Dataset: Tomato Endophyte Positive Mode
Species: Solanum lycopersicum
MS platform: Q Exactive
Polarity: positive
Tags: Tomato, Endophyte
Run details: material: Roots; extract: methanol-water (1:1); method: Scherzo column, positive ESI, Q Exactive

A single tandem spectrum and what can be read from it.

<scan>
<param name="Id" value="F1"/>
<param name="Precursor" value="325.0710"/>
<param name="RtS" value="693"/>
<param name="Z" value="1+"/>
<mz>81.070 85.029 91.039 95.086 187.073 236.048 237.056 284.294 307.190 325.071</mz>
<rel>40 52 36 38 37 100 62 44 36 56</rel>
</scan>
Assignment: Ranked ion formulas (unconfirmed): C18H13O6+ (score 0.76, explains 83%). The first would be C18H12O6 as [M+H]+. If C18H13O6+: assigned ions: 237.056 C15H9O3+, 85.029 C4H5O2+.
